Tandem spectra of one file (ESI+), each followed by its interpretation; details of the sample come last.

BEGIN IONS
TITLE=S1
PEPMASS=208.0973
120.081 100 C8H10N+ (loss of C3H4O3)
134.060 3
136.075 5 C8H10NO+ (loss of C3H4O2)
162.055 4
162.090 15 C10H12NO+ (loss of CH2O2)
166.086 31 C9H12NO2+ (loss of C2H2O)
190.122 3
END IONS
[M+H]+ of C11H13NO3; probably N-acetylphenylalanine, CC(=O)NC(Cc1ccccc1)C(=O)O or a near isomer. Class: Carboxylic acids and derivatives. RT = 8.7 min.
Possible structures for C11H13NO3 [M+H]+ (probability): N-acetylphenylalanine, CC(=O)NC(Cc1ccccc1)C(=O)O (46%); other (54%)

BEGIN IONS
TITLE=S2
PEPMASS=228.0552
63.000 3
70.066 6 C4H8N+
87.044 85 C4H7O2+
125.071 4
126.074 6
168.034 100 C6H12Cl2N+ (loss of C2H4O2)
192.066 3
210.113 3
210.131 21
228.054 12 C8H16Cl2NO2+ precursor
END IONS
Tentatively 2-[bis(2-chloroethyl)amino]ethyl acetate, CC(=O)OCCN(CCCl)CCCl (C8H15Cl2NO2, [M+H]+). Class: Organonitrogen compounds. RT = 8.8 min.
Possible structures for C8H15Cl2NO2 [M+H]+ (probability): 2-[bis(2-chloroethyl)amino]ethyl acetate, CC(=O)OCCN(CCCl)CCCl (68%); other (32%)

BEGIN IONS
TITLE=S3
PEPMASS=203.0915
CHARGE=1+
55.055 9 C4H7+
56.933 2
71.050 6 C4H7O+
83.050 100 C5H7O+
84.081 3
101.060 6 C5H9O2+
110.060 2
113.060 18 C6H9O2+ (loss of C3H6O3)
118.065 3
143.070 3
161.128 5
162.054 4
203.092 35 C9H15O5+ precursor
END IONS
Ion C9H15O5+, likely [M+H]+ of C9H14O5; structure open. RT = 8.8 min.
Possible structures (probability): CC(=O)OCC12COC(C)(OC1)OC2 as [M+H]+ (11%); [3-(acetyloxymethyl)oxetan-3-yl]methyl acetate, CC(=O)OCC1(COC(C)=O)COC1 as [M+H]+ (11%); CC(=O)OCC(CO)(CO)COC(C)=O as [M+H-H2O]+ (10%); other (68%)

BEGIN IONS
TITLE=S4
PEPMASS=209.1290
70.066 4 C4H8N+
84.081 2
97.065 1
120.081 15 C8H10N+ (loss of C3H7NO2)
121.084 11
125.071 49 C6H9N2O+ (loss of C5H8O)
138.152 1
153.065 13 C7H9N2O2+ (loss of C4H8)
153.138 3 C9H17N2+ (loss of C2O2)
163.123 2 C10H15N2+ (loss of CH2O2)
166.086 4 C9H12NO2+ (loss of C2H5N)
167.089 5
181.096 2
181.133 4 C10H17N2O+ (loss of CO)
191.033 2
191.083 1
191.118 1
209.128 100 C11H17N2O2+ precursor
END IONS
Best ion formula, uncertain: C11H17N2O2+. RT = 8.8 min

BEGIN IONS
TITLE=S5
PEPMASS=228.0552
63.000 5 C2H4Cl+
70.066 5 C4H8N+
87.044 88 C4H7O2+
125.070 3
126.074 6
168.034 100 C6H12Cl2N+ (loss of C2H4O2)
186.044 3
210.131 19
210.149 3
228.053 11 C8H16Cl2NO2+ precursor
END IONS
Tentatively 2-[bis(2-chloroethyl)amino]ethyl acetate, CC(=O)OCCN(CCCl)CCCl (C8H15Cl2NO2, [M+H]+). Class: Organonitrogen compounds. RT = 8.8 min.
Possible structures for C8H15Cl2NO2 [M+H]+ (probability): 2-[bis(2-chloroethyl)amino]ethyl acetate, CC(=O)OCCN(CCCl)CCCl (68%); other (32%)

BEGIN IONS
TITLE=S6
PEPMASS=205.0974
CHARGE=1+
85.040 2
91.055 7 C7H7+
94.029 2
114.043 5
120.081 100 C8H10N+ (loss of C3H3NO2)
131.049 7 C9H7O+ (loss of C2H6N2O)
132.081 19 C9H10N+ (loss of C2H3NO2)
148.075 5 C9H10NO+ (loss of C2H3NO)
160.075 6 C10H10NO+ (loss of CH3NO)
177.102 21 C10H13N2O+ (loss of CO)
205.096 42 C11H13N2O2+ precursor
END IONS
[M+H]+ of C11H12N2O2; a weak lead is O=C1CNC(=O)C(Cc2ccccc2)N1 or something close to it. Class: Carboxylic acids and derivatives. RT = 8.8 min.
Possible structures for C11H12N2O2 [M+H]+ (probability): O=C1CNC(=O)C(Cc2ccccc2)N1 (58%); other (42%)

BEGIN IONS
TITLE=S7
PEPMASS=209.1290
70.066 4 C4H8N+
98.060 1
113.071 2
120.080 17 C8H10N+ (loss of C3H7NO2)
121.084 12
125.071 52 C6H9N2O+ (loss of C5H8O)
153.065 13 C7H9N2O2+ (loss of C4H8)
153.138 6 C9H17N2+ (loss of C2O2)
163.095 1
163.122 3 C10H15N2+ (loss of CH2O2)
166.086 3 C9H12NO2+ (loss of C2H5N)
167.090 3
181.133 5 C10H17N2O+ (loss of CO)
191.081 2
209.128 100 C11H17N2O2+ precursor
END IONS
Best ion formula, uncertain: C11H17N2O2+. RT = 8.8 min

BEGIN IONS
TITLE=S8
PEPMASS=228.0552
63.000 4 C2H4Cl+
70.066 5 C4H8N+
86.097 3
87.044 78 C4H7O2+
125.071 4
126.074 3
154.069 2
168.034 100 C6H12Cl2N+ (loss of C2H4O2)
186.043 3
210.131 16
210.148 2
228.054 7 C8H16Cl2NO2+ precursor
END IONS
Tentatively 2-[bis(2-chloroethyl)amino]ethyl acetate, CC(=O)OCCN(CCCl)CCCl (C8H15Cl2NO2, [M+H]+). RT = 8.8 min.
Possible structures for C8H15Cl2NO2 [M+H]+ (probability): 2-[bis(2-chloroethyl)amino]ethyl acetate, CC(=O)OCCN(CCCl)CCCl (68%); other (32%)

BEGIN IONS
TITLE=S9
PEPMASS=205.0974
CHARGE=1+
91.054 3
103.055 3
114.042 5
120.081 100 C8H10N+ (loss of C3H3NO2)
131.049 8 C9H7O+ (loss of C2H6N2O)
132.081 17 C9H10N+ (loss of C2H3NO2)
145.048 3
148.075 4 C9H10NO+ (loss of C2H3NO)
160.075 6 C10H10NO+ (loss of CH3NO)
177.066 4
177.102 22 C10H13N2O+ (loss of CO)
205.096 38 C11H13N2O2+ precursor
END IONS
[M+H]+ of C11H12N2O2; a weak lead is O=C1CNC(=O)C(Cc2ccccc2)N1 or something close to it. RT = 8.8 min.
Possible structures for C11H12N2O2 [M+H]+ (probability): O=C1CNC(=O)C(Cc2ccccc2)N1 (58%); other (42%)

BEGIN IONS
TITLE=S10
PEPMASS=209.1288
70.066 4 C4H8N+
113.071 2
120.081 19 C8H10N+ (loss of C3H7NO2)
121.084 12
125.071 55 C6H9N2O+ (loss of C5H8O)
153.065 15 C7H9N2O2+ (loss of C4H8)
153.138 6 C9H17N2+ (loss of C2O2)
163.095 2
163.123 3 C10H15N2+ (loss of CH2O2)
166.086 4 C9H12NO2+ (loss of C2H5N)
167.089 5
181.133 4 C10H17N2O+ (loss of CO)
191.081 2
209.128 100 C11H17N2O2+ precursor
END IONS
Best ion formula, uncertain: C11H17N2O2+. RT = 8.8 min

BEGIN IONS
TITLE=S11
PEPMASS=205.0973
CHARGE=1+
82.029 2
91.054 4
103.054 4
114.042 6
120.081 100 C8H10N+ (loss of C3H3NO2)
131.049 7 C9H7O+ (loss of C2H6N2O)
132.080 20 C9H10N+ (loss of C2H3NO2)
148.075 7 C9H10NO+ (loss of C2H3NO)
160.075 10 C10H10NO+ (loss of CH3NO)
177.065 3
177.102 21 C10H13N2O+ (loss of CO)
205.096 36 C11H13N2O2+ precursor
END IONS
[M+H]+ of C11H12N2O2; a weak lead is O=C1CNC(=O)C(Cc2ccccc2)N1 or something close to it. Class: Carboxylic acids and derivatives. RT = 8.8 min.
Possible structures for C11H12N2O2 [M+H]+ (probability): O=C1CNC(=O)C(Cc2ccccc2)N1 (58%); other (42%)

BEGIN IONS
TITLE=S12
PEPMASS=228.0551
63.000 3
70.066 4
87.044 92 C4H7O2+
125.071 6
126.074 5
154.069 3
168.034 100 C6H12Cl2N+ (loss of C2H4O2)
186.043 2
210.132 22
210.149 3
228.054 11 C8H16Cl2NO2+ precursor
END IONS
Tentatively 2-[bis(2-chloroethyl)amino]ethyl acetate, CC(=O)OCCN(CCCl)CCCl (C8H15Cl2NO2, [M+H]+). Class: Organonitrogen compounds. RT = 8.8 min.
Possible structures for C8H15Cl2NO2 [M+H]+ (probability): 2-[bis(2-chloroethyl)amino]ethyl acetate, CC(=O)OCCN(CCCl)CCCl (68%); other (32%)

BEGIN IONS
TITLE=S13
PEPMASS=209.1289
70.066 4 C4H8N+
120.081 16 C8H10N+ (loss of C3H7NO2)
121.084 11
125.071 51 C6H9N2O+ (loss of C5H8O)
153.066 15 C7H9N2O2+ (loss of C4H8)
153.138 6 C9H17N2+ (loss of C2O2)
163.095 2
163.122 2
166.086 4 C9H12NO2+ (loss of C2H5N)
167.089 4
171.076 1
181.117 1
181.132 5 C10H17N2O+ (loss of CO)
191.033 2
209.128 100 C11H17N2O2+ precursor
END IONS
Best ion formula, uncertain: C11H17N2O2+. RT = 8.8 min

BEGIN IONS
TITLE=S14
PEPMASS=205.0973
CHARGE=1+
91.054 4 C7H7+
103.054 3
114.042 4
120.081 100 C8H10N+ (loss of C3H3NO2)
131.049 8 C9H7O+ (loss of C2H6N2O)
132.080 17 C9H10N+ (loss of C2H3NO2)
148.075 6 C9H10NO+ (loss of C2H3NO)
160.075 8 C10H10NO+ (loss of CH3NO)
177.065 2
177.102 19 C10H13N2O+ (loss of CO)
205.096 38 C11H13N2O2+ precursor
END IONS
[M+H]+ of C11H12N2O2; a weak lead is O=C1CNC(=O)C(Cc2ccccc2)N1 or something close to it. Class: Carboxylic acids and derivatives. RT = 8.8 min.
Possible structures for C11H12N2O2 [M+H]+ (probability): O=C1CNC(=O)C(Cc2ccccc2)N1 (58%); other (42%)

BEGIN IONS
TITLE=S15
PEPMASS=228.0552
63.000 4
70.066 5 C4H8N+
86.097 2
87.044 85 C4H7O2+
106.042 2
125.071 3
126.074 5
168.034 100 C6H12Cl2N+ (loss of C2H4O2)
210.131 17
210.148 3
228.054 13 C8H16Cl2NO2+ precursor
END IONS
Tentatively 2-[bis(2-chloroethyl)amino]ethyl acetate, CC(=O)OCCN(CCCl)CCCl (C8H15Cl2NO2, [M+H]+). Class: Organonitrogen compounds. RT = 8.8 min.
Possible structures for C8H15Cl2NO2 [M+H]+ (probability): 2-[bis(2-chloroethyl)amino]ethyl acetate, CC(=O)OCCN(CCCl)CCCl (68%); other (32%)

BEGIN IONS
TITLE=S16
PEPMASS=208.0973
119.016 3
120.081 100 C8H10N+ (loss of C3H4O3)
136.075 3
162.055 3
162.091 15 C10H12NO+ (loss of CH2O2)
166.086 30 C9H12NO2+ (loss of C2H2O)
190.122 3
191.036 2
END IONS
[M+H]+ of C11H13NO3; probably N-acetylphenylalanine, CC(=O)NC(Cc1ccccc1)C(=O)O or a near isomer. Class: Carboxylic acids and derivatives. RT = 8.8 min.
Possible structures for C11H13NO3 [M+H]+ (probability): N-acetylphenylalanine, CC(=O)NC(Cc1ccccc1)C(=O)O (46%); other (54%)

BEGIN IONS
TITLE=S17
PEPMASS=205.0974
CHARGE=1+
82.029 3
91.054 5 C7H7+
103.054 3
114.042 5
120.081 100 C8H10N+ (loss of C3H3NO2)
131.049 8 C9H7O+ (loss of C2H6N2O)
132.080 17 C9H10N+ (loss of C2H3NO2)
148.075 7 C9H10NO+ (loss of C2H3NO)
160.075 7 C10H10NO+ (loss of CH3NO)
177.065 2
177.102 21 C10H13N2O+ (loss of CO)
205.096 33 C11H13N2O2+ precursor
END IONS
[M+H]+ of C11H12N2O2; a weak lead is O=C1CNC(=O)C(Cc2ccccc2)N1 or something close to it. Class: Carboxylic acids and derivatives. RT = 8.9 min.
Possible structures for C11H12N2O2 [M+H]+ (probability): O=C1CNC(=O)C(Cc2ccccc2)N1 (58%); other (42%)

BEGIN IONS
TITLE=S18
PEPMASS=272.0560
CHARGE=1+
140.998 10 C4H6NaO2S+
152.031 12 C5H7NNaO3+
160.950 6
230.044 14 C7H13NNaO4S+ (loss of C2H2O)
272.055 100 C9H15NNaO5S+ precursor
END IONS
Ion C9H15NNaO5S+, likely [M+Na]+ of C9H15NO5S; structure open. Class: Carboxylic acids and derivatives. This scan alone may not settle the call. RT = 8.9 min.
Possible structures for C9H15NO5S [M+Na]+ (probability): CC(=O)NC(CSCC(C)C(=O)O)C(=O)O (17%); 2-(2-acetamido-2-carboxyethyl)sulfanylbutanoic acid, CCC(SCC(NC(C)=O)C(=O)O)C(=O)O (3%); other (80%)

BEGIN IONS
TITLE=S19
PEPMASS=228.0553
63.000 3
70.066 5 C4H8N+
87.044 84 C4H7O2+
125.071 5
126.074 4
168.034 100 C6H12Cl2N+ (loss of C2H4O2)
186.044 3
210.131 18
210.148 3
228.053 10 C8H16Cl2NO2+ precursor
END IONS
Tentatively 2-[bis(2-chloroethyl)amino]ethyl acetate, CC(=O)OCCN(CCCl)CCCl (C8H15Cl2NO2, [M+H]+). Class: Organonitrogen compounds. RT = 8.9 min.
Possible structures for C8H15Cl2NO2 [M+H]+ (probability): 2-[bis(2-chloroethyl)amino]ethyl acetate, CC(=O)OCCN(CCCl)CCCl (68%); other (32%)

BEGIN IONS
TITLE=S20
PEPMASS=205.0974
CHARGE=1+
82.029 2
91.054 5 C7H7+
103.054 2
114.042 5
120.081 100 C8H10N+ (loss of C3H3NO2)
131.049 8 C9H7O+ (loss of C2H6N2O)
132.080 15 C9H10N+ (loss of C2H3NO2)
148.075 6 C9H10NO+ (loss of C2H3NO)
160.075 7 C10H10NO+ (loss of CH3NO)
177.102 19 C10H13N2O+ (loss of CO)
205.096 31 C11H13N2O2+ precursor
END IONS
[M+H]+ of C11H12N2O2; a weak lead is O=C1CNC(=O)C(Cc2ccccc2)N1 or something close to it. Class: Carboxylic acids and derivatives. RT = 8.9 min.
Possible structures for C11H12N2O2 [M+H]+ (probability): O=C1CNC(=O)C(Cc2ccccc2)N1 (58%); other (42%)

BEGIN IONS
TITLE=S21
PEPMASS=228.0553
63.000 3
70.066 6 C4H8N+
87.044 84 C4H7O2+
125.071 3
126.074 4
154.069 2
168.034 100 C6H12Cl2N+ (loss of C2H4O2)
186.044 3
192.065 2
210.131 14
210.149 2
228.054 10 C8H16Cl2NO2+ precursor
END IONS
Tentatively 2-[bis(2-chloroethyl)amino]ethyl acetate, CC(=O)OCCN(CCCl)CCCl (C8H15Cl2NO2, [M+H]+). Class: Organonitrogen compounds. RT = 8.9 min.
Possible structures for C8H15Cl2NO2 [M+H]+ (probability): 2-[bis(2-chloroethyl)amino]ethyl acetate, CC(=O)OCCN(CCCl)CCCl (68%); other (32%)

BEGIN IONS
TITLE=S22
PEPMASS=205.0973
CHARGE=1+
82.029 3
91.055 5 C7H7+
114.042 5
120.081 100 C8H10N+ (loss of C3H3NO2)
131.049 11 C9H7O+ (loss of C2H6N2O)
132.081 18 C9H10N+ (loss of C2H3NO2)
145.047 2
148.075 7 C9H10NO+ (loss of C2H3NO)
160.075 7 C10H10NO+ (loss of CH3NO)
177.065 2
177.102 22 C10H13N2O+ (loss of CO)
205.096 36 C11H13N2O2+ precursor
END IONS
[M+H]+ of C11H12N2O2; a weak lead is O=C1CNC(=O)C(Cc2ccccc2)N1 or something close to it. Class: Carboxylic acids and derivatives. RT = 8.9 min.
Possible structures for C11H12N2O2 [M+H]+ (probability): O=C1CNC(=O)C(Cc2ccccc2)N1 (58%); other (42%)

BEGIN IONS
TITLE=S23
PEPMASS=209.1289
70.066 4 C4H8N+
84.081 1
120.081 16 C8H10N+ (loss of C3H7NO2)
121.084 11
125.071 57 C6H9N2O+ (loss of C5H8O)
153.065 14 C7H9N2O2+ (loss of C4H8)
153.138 7 C9H17N2+ (loss of C2O2)
163.095 2
163.124 1
166.085 3 C9H12NO2+ (loss of C2H5N)
167.089 4
171.077 1
181.096 2
181.133 7 C10H17N2O+ (loss of CO)
209.128 100 C11H17N2O2+ precursor
END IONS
Best ion formula, uncertain: C11H17N2O2+. RT = 8.9 min

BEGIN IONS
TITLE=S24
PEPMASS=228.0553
63.001 5
70.066 5
87.044 79 C4H7O2+
125.071 3
126.075 3
154.068 2
168.034 100 C6H12Cl2N+ (loss of C2H4O2)
186.045 2
210.131 14
210.148 2
228.053 10 C8H16Cl2NO2+ precursor
END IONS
Tentatively 2-[bis(2-chloroethyl)amino]ethyl acetate, CC(=O)OCCN(CCCl)CCCl (C8H15Cl2NO2, [M+H]+). Class: Organonitrogen compounds. RT = 8.9 min.
Possible structures for C8H15Cl2NO2 [M+H]+ (probability): 2-[bis(2-chloroethyl)amino]ethyl acetate, CC(=O)OCCN(CCCl)CCCl (68%); other (32%)

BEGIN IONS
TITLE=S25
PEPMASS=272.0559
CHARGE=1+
51.069 4
67.043 4
152.031 16 C5H7NNaO3+
184.039 7 C6H11NNaO2S+ (loss of C3H4O3)
230.045 18 C7H13NNaO4S+ (loss of C2H2O)
272.055 100 C9H15NNaO5S+ precursor
END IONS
Ion C9H15NNaO5S+, likely [M+Na]+ of C9H15NO5S; structure open. Class: Carboxylic acids and derivatives. This scan alone may not settle the call. RT = 8.9 min.
Possible structures for C9H15NO5S [M+Na]+ (probability): CC(=O)NC(CSCC(C)C(=O)O)C(=O)O (17%); 2-(2-acetamido-2-carboxyethyl)sulfanylbutanoic acid, CCC(SCC(NC(C)=O)C(=O)O)C(=O)O (3%); other (80%)

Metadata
Source: Streptomyces coelicolor
Acquired on: Diones UltiMate 3000
Preparation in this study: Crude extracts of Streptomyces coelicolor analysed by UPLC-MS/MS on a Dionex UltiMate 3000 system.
Title: Streptomyces data August 2019
Accession: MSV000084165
